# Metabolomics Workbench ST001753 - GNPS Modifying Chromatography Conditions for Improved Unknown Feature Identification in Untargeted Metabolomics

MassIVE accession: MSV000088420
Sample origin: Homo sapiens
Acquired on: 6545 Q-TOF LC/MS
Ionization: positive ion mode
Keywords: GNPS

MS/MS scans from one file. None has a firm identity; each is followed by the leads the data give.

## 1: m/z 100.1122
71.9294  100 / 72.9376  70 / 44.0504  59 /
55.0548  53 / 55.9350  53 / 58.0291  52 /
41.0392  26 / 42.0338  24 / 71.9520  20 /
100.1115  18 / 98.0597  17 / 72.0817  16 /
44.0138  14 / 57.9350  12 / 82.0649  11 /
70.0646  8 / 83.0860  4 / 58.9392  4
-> Likely formula C6H13N ([M+H]+, ion C6H14N+). Some main peaks are unassigned, so the spectrum may be mixed.

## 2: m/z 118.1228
59.0734  100 / 58.0654  82 = C3H8N+ (loss of C3H8O) / 72.0809  43 = C4H10N+ (loss of C2H6O) /
44.0502  41 = C2H6N+ (loss of C4H10O) / 45.0339  21 = C2H5O+ (loss of C4H11N) / 100.1117  18 = C6H14N+ (loss of H2O) /
74.0967  11 = C4H12N+ (loss of C2H4O) / 118.1222  11 = C6H16NO+ precursor / 72.9367  9 /
46.0651  7 = C2H8N+ (loss of C4H8O)
-> [M+H]+ of C6H15NO, probably N,N-Diethylethanolamine, CCN(CC)CCO. Likely class: Organonitrogen compounds. Estimated probability 0.80.
Structure candidates for C6H15NO [M+H]+, most likely first: N,N-Diethylethanolamine, CCN(CC)CCO (80%) | not listed (20%)

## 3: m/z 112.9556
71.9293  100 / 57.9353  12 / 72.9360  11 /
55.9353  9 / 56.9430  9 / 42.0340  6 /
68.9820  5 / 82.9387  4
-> Likely inorganic or metal-containing ion. Estimated probability 0.80.

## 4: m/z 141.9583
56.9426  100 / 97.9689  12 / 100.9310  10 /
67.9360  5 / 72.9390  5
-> Likely inorganic or metal-containing ion. Estimated probability 0.80.

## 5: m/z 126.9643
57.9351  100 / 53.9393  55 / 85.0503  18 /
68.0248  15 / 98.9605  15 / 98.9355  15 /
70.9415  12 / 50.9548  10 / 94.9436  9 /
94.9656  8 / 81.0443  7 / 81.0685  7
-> Likely inorganic or metal-containing ion. Estimated probability 0.80.

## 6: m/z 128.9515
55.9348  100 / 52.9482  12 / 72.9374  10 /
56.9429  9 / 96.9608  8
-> Likely inorganic or metal-containing ion. Estimated probability 0.80.

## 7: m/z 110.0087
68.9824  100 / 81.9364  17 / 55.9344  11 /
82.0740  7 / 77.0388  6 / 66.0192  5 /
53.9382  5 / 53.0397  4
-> Likely inorganic or metal-containing ion. Estimated probability 0.80.

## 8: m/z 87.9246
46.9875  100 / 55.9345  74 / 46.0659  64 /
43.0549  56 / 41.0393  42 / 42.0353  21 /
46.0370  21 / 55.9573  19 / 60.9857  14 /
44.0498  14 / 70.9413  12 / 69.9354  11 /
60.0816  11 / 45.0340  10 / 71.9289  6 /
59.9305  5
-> Unassigned.

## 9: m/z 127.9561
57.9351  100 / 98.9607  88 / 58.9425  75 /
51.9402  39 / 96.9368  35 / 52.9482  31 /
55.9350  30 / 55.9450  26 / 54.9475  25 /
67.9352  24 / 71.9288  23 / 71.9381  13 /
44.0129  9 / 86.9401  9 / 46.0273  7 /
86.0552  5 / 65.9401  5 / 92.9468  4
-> Likely inorganic or metal-containing ion. Estimated probability 0.80.

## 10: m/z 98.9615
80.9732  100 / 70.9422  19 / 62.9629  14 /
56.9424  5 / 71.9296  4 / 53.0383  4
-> Likely inorganic or metal-containing ion. Estimated probability 0.80.

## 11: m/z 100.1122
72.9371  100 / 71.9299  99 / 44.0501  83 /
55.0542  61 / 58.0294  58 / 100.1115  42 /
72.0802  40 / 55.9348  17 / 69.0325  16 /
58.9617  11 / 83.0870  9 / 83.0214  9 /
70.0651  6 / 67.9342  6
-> Likely formula C6H13N ([M+H]+, ion C6H14N+).

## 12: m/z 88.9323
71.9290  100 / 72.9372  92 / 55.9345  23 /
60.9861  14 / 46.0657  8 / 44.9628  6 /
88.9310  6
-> Likely inorganic or metal-containing ion. Estimated probability 0.80.

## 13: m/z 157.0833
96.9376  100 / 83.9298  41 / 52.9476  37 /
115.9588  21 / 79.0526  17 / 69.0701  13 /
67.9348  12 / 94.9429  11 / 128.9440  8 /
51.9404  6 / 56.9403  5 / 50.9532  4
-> Likely inorganic or metal-containing ion. Estimated probability 0.80.

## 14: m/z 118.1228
59.0732  100 / 58.0654  76 = C3H8N+ (loss of C3H8O) / 44.0499  42 = C2H6N+ (loss of C4H10O) /
72.0809  27 = C4H10N+ (loss of C2H6O) / 100.1117  21 = C6H14N+ (loss of H2O) / 45.0340  14 = C2H5O+ (loss of C4H11N) /
118.1221  13 = C6H16NO+ precursor / 74.0963  8 = C4H12N+ (loss of C2H4O) / 72.9361  6
-> [M+H]+ of C6H15NO, probably N,N-Diethylethanolamine, CCN(CC)CCO. Likely class: Organonitrogen compounds. Estimated probability 0.80.
Structure candidates for C6H15NO [M+H]+, most likely first: N,N-Diethylethanolamine, CCN(CC)CCO (80%) | not listed (20%)

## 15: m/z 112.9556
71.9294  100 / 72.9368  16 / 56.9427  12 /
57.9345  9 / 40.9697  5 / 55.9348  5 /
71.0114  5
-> Likely inorganic or metal-containing ion. Estimated probability 0.80.

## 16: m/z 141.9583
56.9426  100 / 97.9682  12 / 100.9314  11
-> Likely inorganic or metal-containing ion. Estimated probability 0.80.

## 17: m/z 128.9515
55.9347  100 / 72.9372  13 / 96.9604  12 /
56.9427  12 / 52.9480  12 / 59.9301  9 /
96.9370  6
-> Likely inorganic or metal-containing ion. Estimated probability 0.80.

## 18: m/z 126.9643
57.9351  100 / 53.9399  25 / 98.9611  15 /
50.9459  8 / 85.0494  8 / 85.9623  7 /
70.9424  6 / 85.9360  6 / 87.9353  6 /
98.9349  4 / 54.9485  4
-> Likely inorganic or metal-containing ion. Estimated probability 0.80.

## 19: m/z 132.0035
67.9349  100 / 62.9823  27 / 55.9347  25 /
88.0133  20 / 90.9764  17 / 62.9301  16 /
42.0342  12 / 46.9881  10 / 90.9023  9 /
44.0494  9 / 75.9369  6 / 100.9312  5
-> Likely inorganic or metal-containing ion. Estimated probability 0.80.

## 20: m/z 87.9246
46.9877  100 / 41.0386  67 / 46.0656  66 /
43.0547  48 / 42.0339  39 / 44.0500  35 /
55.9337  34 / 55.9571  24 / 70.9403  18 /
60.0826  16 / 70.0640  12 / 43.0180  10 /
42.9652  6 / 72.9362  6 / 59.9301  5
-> No confident match or formula.

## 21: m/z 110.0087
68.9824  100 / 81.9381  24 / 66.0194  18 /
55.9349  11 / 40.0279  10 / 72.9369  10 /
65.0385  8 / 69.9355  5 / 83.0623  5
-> Likely inorganic or metal-containing ion. Estimated probability 0.80.

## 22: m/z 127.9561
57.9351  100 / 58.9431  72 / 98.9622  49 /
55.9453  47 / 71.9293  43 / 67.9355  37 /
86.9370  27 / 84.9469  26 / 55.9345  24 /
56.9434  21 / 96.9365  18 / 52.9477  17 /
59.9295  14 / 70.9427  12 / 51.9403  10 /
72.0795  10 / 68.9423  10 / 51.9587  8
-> Likely inorganic or metal-containing ion. Estimated probability 0.80.

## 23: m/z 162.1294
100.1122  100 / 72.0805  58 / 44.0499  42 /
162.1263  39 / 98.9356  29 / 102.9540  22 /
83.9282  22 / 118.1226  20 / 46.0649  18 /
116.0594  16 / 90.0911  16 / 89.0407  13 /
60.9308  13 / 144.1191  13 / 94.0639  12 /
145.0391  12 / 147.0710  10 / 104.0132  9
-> Losses from the precursor: H2O to 144.1191. Small ions: 100.1122 C6H14N+, 72.0805 C4H10N+, 46.0649 C2H8N+, 44.0499 C2H6N+.

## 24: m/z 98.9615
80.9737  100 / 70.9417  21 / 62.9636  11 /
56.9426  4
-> Likely inorganic or metal-containing ion. Estimated probability 0.80.

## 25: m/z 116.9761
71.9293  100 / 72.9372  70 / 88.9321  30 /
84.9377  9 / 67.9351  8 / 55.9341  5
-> Likely inorganic or metal-containing ion. Estimated probability 0.80.
